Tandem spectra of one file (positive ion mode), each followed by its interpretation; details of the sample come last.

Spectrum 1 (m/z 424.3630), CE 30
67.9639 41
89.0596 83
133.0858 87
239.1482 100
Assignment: [M+NH4]+ of C22H46O6; a weak lead is Laureth-5, CCCCCCCCCCCCOCCOCCOCCOCCOCCO or something close to it. Likely class: Organooxygen compounds. RT 1454 s.
Candidates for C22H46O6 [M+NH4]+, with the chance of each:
- 59% Laureth-5, CCCCCCCCCCCCOCCOCCOCCOCCOCCO
- 3% CCCCCCC(C)CCCCOCCOCCOCCOCCOCCO
- 3% CCCCCCCC(CC)CCOCCOCCOCCOCCOCCO
- 35% other
Peak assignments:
- m/z 239.1482 C10H23O6+

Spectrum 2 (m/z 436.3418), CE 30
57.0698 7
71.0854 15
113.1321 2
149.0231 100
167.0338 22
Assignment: Likely formula C26H42O4 ([M+NH4]+, ion C26H46NO4+). Likely class: Benzene and substituted derivatives. RT 1454 s.
Candidates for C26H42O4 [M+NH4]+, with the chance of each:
- 11% Dinonyl phthalate, CCCCCCCCCOC(=O)c1ccccc1C(=O)OCCCCCCCCC
- 5% Octyl decyl phthalate, CCCCCCCCCCOC(=O)c1ccccc1C(=O)OCCCCCCCC
- 4% 1-O-heptyl 2-O-undecyl benzene-1,2-dicarboxylate, CCCCCCCCCCCOC(=O)c1ccccc1C(=O)OCCCCCCC
- 3% bis(2-ethylheptyl) benzene-1,2-dicarboxylate, CCCCCC(CC)COC(=O)c1ccccc1C(=O)OCC(CC)CCCCC
- 77% other
Peak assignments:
- m/z 167.0338 C8H7O4+
- m/z 149.0231 C8H5O3+
- m/z 71.0854 C5H11+
- m/z 57.0698 C4H9+

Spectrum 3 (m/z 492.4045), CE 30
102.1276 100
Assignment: Tentative composition C30H54NO4+. RT 1455 s.
Peak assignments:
- m/z 102.1276 C6H16N+

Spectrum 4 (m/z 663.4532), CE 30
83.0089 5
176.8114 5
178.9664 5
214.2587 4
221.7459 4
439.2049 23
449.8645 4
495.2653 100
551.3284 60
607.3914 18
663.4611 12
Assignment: [M+H]+ of C42H63O4P, probably Tris(2,4-di-tert-butylphenyl)phosphate, CC(C)(C)c1ccc(OP(=O)(Oc2ccc(C(C)(C)C)cc2C(C)(C)C)Oc2ccc(C(C)(C)C)cc2C(C)(C)C)c(C(C)(C)C)c1. Likely class: Organic phosphoric acids and derivatives. RT 1455 s.
Candidates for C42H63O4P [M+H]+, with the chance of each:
- 79% Tris(2,4-di-tert-butylphenyl)phosphate, CC(C)(C)c1ccc(OP(=O)(Oc2ccc(C(C)(C)C)cc2C(C)(C)C)Oc2ccc(C(C)(C)C)cc2C(C)(C)C)c(C(C)(C)C)c1
- 4% tris(3,5-ditert-butylphenyl) phosphate, CC(C)(C)c1cc(OP(=O)(Oc2cc(C(C)(C)C)cc(C(C)(C)C)c2)Oc2cc(C(C)(C)C)cc(C(C)(C)C)c2)cc(C(C)(C)C)c1
- 17% other
Peak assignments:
- m/z 607.3914 C38H56O4P+ (C4H8 lost)
- m/z 551.3284 C34H48O4P+
- m/z 495.2653 C30H40O4P+

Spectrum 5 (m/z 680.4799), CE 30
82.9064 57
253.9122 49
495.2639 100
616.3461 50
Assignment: Tentative composition C42H67NO4P+. This scan alone may not settle the call. Some main peaks are unassigned, so the spectrum may be mixed. RT 1455 s.

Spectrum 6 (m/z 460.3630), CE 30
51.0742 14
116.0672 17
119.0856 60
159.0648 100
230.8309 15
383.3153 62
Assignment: Tentative composition C25H50NO6+. RT 1456 s.
Peak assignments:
- m/z 383.3153 C23H43O4+ (C2H7NO2 lost)
- m/z 159.0648 C7H11O4+
- m/z 119.0856 C9H11+

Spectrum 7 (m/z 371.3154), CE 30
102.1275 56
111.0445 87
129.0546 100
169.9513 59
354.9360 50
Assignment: Tentative composition C22H43O4+. RT 1456 s.
Peak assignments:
- m/z 129.0546 C6H9O3+
- m/z 111.0445 C6H7O2+

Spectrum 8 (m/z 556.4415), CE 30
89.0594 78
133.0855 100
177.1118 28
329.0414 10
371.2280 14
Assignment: Likely Octaethylene glycol monododecyl ether, CCCCCCCCCCCCOCCOCCOCCOCCOCCOCCOCCOCCO or a close isomer (C28H58O9, [M+NH4]+). Likely class: Organooxygen compounds. RT 1456 s.
Candidates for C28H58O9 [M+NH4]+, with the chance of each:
- 75% Octaethylene glycol monododecyl ether, CCCCCCCCCCCCOCCOCCOCCOCCOCCOCCOCCOCCO
- 25% other
Peak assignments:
- m/z 371.2280 C16H35O9+
- m/z 177.1118 C8H17O4+
- m/z 133.0855 C6H13O3+
- m/z 89.0594 C4H9O2+

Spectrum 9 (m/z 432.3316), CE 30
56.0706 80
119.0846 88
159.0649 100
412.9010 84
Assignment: Tentative composition C23H46NO6+. RT 1456 s.
Peak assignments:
- m/z 159.0649 C7H11O4+
- m/z 119.0846 C9H11+

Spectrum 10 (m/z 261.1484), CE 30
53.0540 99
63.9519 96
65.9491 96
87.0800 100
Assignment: The ion is C16H21O3+. This ion alone may not settle the call. RT 1456 s.

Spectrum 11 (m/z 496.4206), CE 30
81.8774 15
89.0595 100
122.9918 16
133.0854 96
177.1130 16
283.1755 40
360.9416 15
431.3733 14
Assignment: Likely formula C26H54O7 ([M+NH4]+, ion C26H58NO7+). RT 1457 s.
Candidates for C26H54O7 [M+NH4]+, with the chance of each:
- 30% 3,6,9,12,15,18-Hexaoxadotriacontan-1-ol, CCCCCCCCCCCCCCOCCOCCOCCOCCOCCOCCO
- 7% CCCCCCCCCCCCC(C)OCCOCCOCCOCCOCCOCCO (in silico)
- 63% other
Peak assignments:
- m/z 431.3733 C25H51O5+ (CH7NO2 lost)
- m/z 283.1755 C12H27O7+
- m/z 122.9918 C2H3O6+

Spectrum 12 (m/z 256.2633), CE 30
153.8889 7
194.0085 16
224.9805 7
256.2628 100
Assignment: Tentative composition C16H34NO+. This scan alone may not settle the call. RT 1457 s.

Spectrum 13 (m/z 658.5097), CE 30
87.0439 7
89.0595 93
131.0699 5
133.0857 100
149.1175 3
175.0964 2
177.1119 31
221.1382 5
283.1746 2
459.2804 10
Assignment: Likely formula C33H68O11 ([M+NH4]+, ion C33H72NO11+). Likely class: Organooxygen compounds. RT 1458 s.
Candidates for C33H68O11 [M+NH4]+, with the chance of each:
- 23% C13-Alcohol-10-ethoxylate, CCCCCCCCCCCCCOCCOCCOCCOCCOCCOCCOCCOCCOCCOCCO
- 20% CCCCCCCCCCCC(C)OCCOCCOCCOCCOCCOCCOCCOCCOCCOCCO
- 5% CC(C)CCCCCCCCCCOCCOCCOCCOCCOCCOCCOCCOCCOCCOCCO
- 52% other
Peak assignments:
- m/z 459.2804 C20H43O11+
- m/z 221.1382 C10H21O5+
- m/z 177.1119 C8H17O4+
- m/z 133.0857 C6H13O3+
- m/z 131.0699 C6H11O3+
- m/z 89.0595 C4H9O2+
- m/z 87.0439 C4H7O2+

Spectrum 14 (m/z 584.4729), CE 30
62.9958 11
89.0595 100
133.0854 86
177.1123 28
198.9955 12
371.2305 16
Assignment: [M+NH4]+ of C30H62O9; a weak lead is CCCCCCCCCCCCCCOCCOCCOCCOCCOCCOCCOCCOCCO or something close to it. Likely class: Organooxygen compounds. RT 1458 s.
Candidates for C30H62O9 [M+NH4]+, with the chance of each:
- 60% CCCCCCCCCCCCCCOCCOCCOCCOCCOCCOCCOCCOCCO
- 40% other
Peak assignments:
- m/z 177.1123 C8H17O4+
- m/z 133.0854 C6H13O3+
- m/z 89.0595 C4H9O2+

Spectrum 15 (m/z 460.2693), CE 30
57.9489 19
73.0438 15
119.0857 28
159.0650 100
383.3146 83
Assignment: Fragments with one fitting formula: 159.0650 C7H11O4+, 119.0857 C9H11+. The spectrum may be mixed. RT 1458 s.

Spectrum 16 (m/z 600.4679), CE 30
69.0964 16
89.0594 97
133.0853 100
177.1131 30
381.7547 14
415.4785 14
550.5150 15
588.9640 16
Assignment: Likely Polidocanol, CCCCCCCCCCCCOCCOCCOCCOCCOCCOCCOCCOCCOCCO or a close isomer (C30H62O10, [M+NH4]+). This scan alone may not settle the call. RT 1458 s.
Candidates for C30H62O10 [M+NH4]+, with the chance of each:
- 70% Polidocanol, CCCCCCCCCCCCOCCOCCOCCOCCOCCOCCOCCOCCOCCO
- 30% other
Peak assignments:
- m/z 133.0853 C6H13O3+
- m/z 89.0594 C4H9O2+

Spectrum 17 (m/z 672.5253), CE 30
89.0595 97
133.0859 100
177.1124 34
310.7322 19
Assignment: [M+NH4]+ of C34H70O11; a weak lead is CCCCCCCCCCCCCCOCCOCCOCCOCCOCCOCCOCCOCCOCCOCCO or something close to it. Likely class: Organooxygen compounds. RT 1458 s.
Candidates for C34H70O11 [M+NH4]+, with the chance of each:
- 68% CCCCCCCCCCCCCCOCCOCCOCCOCCOCCOCCOCCOCCOCCOCCO
- 32% other
Peak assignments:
- m/z 177.1124 C8H17O4+
- m/z 133.0859 C6H13O3+
- m/z 89.0595 C4H9O2+

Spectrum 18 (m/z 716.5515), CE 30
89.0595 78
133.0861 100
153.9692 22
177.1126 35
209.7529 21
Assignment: Likely formula C36H74O12 ([M+NH4]+, ion C36H78NO12+). RT 1458 s.
Peak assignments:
- m/z 177.1126 C8H17O4+
- m/z 133.0861 C6H13O3+
- m/z 89.0595 C4H9O2+

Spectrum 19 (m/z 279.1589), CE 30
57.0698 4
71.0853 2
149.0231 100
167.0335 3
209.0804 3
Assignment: [M+H]+ of C16H22O4; best candidate, uncertain: MEHP, CCCCC(CC)COC(=O)c1ccccc1C(=O)O. Likely class: Benzene and substituted derivatives. RT 1459 s.
Candidates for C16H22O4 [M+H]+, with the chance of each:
- 66% MEHP, CCCCC(CC)COC(=O)c1ccccc1C(=O)O
- 4% Octyl hydrogen phthalate, CCCCCCCCOC(=O)c1ccccc1C(=O)O
- 30% other
Peak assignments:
- m/z 149.0231 C8H5O3+

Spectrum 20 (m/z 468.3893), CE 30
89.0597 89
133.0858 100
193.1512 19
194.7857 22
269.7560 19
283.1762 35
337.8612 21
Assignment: Tentative composition C24H54NO7+. This scan alone may not settle the call. RT 1459 s.
Candidates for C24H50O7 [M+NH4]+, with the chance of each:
- 21% Hexaethylene glycol monododecyl ether, CCCCCCCCCCCCOCCOCCOCCOCCOCCOCCO
- 79% other

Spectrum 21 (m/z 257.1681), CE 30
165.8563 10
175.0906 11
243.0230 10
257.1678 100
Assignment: Tentative composition C13H25N2OS+. This scan alone may not settle the call. RT 1459 s.

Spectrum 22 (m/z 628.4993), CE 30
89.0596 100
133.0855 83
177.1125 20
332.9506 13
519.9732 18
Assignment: Likely formula C32H66O10 ([M+NH4]+, ion C32H70NO10+). Likely class: Organooxygen compounds. RT 1459 s.
Candidates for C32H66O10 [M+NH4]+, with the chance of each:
- 26% CCCCCCCCCCCCCCOCCOCCOCCOCCOCCOCCOCCOCCOCCO
- 7% CCCCCCCCOCCOCCOCCOCCOCCOCCOCCOCCOCCOCCCCCC
- 6% CCCCCCCOCCOCCOCCOCCOCCOCCOCCOCCOCCOCCCCCCC
- 61% other
Peak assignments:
- m/z 177.1125 C8H17O4+
- m/z 133.0855 C6H13O3+
- m/z 89.0596 C4H9O2+

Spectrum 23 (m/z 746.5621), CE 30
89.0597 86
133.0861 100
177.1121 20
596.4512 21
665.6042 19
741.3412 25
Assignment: Likely formula C37H76O13 ([M+NH4]+, ion C37H80NO13+). Likely class: Organooxygen compounds. RT 1459 s.
Candidates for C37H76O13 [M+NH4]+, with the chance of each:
- 46% CCCCCCCCCCCCCOCCOCCOCCOCCOCCOCCOCCOCCOCCOCCOCCOCCO
- 4% CC(C)CCCCCCCCCCOCCOCCOCCOCCOCCOCCOCCOCCOCCOCCOCCOCCO
- 50% other
Peak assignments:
- m/z 177.1121 C8H17O4+
- m/z 133.0861 C6H13O3+
- m/z 89.0597 C4H9O2+

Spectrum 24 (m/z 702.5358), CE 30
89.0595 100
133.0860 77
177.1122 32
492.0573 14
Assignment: Likely formula C35H72O12 ([M+NH4]+, ion C35H76NO12+). Likely class: Organooxygen compounds. RT 1459 s.
Candidates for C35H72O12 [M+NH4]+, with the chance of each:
- 49% CCCCCCCCCCCCCOCCOCCOCCOCCOCCOCCOCCOCCOCCOCCOCCO
- 3% CC(C)CCCCCCCCCCOCCOCCOCCOCCOCCOCCOCCOCCOCCOCCOCCO
- 48% other
Peak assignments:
- m/z 177.1122 C8H17O4+
- m/z 133.0860 C6H13O3+
- m/z 89.0595 C4H9O2+

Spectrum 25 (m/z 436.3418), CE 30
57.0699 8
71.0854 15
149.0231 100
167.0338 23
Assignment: Likely formula C26H42O4 ([M+NH4]+, ion C26H46NO4+). Likely class: Benzene and substituted derivatives. RT 1460 s.
Candidates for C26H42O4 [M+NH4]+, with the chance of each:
- 11% Dinonyl phthalate, CCCCCCCCCOC(=O)c1ccccc1C(=O)OCCCCCCCCC
- 5% Octyl decyl phthalate, CCCCCCCCCCOC(=O)c1ccccc1C(=O)OCCCCCCCC
- 4% 1-O-heptyl 2-O-undecyl benzene-1,2-dicarboxylate, CCCCCCCCCCCOC(=O)c1ccccc1C(=O)OCCCCCCC
- 3% bis(2-ethylheptyl) benzene-1,2-dicarboxylate, CCCCCC(CC)COC(=O)c1ccccc1C(=O)OCC(CC)CCCCC
- 77% other
Peak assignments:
- m/z 167.0338 C8H7O4+
- m/z 149.0231 C8H5O3+
- m/z 71.0854 C5H11+
- m/z 57.0699 C4H9+

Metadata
Organism: Caenorhabditis elegans
Mass spectrometer: Thermo Orbitrap ID-X Tribrid
Genotype: osm-8(dr170) mutant
Material: whole worms (day 1 adults)
Method: positive mode lipidomics, C18
Medium: NGM plates with OP50, 51 mM NaCl
Time: day 1 adult
This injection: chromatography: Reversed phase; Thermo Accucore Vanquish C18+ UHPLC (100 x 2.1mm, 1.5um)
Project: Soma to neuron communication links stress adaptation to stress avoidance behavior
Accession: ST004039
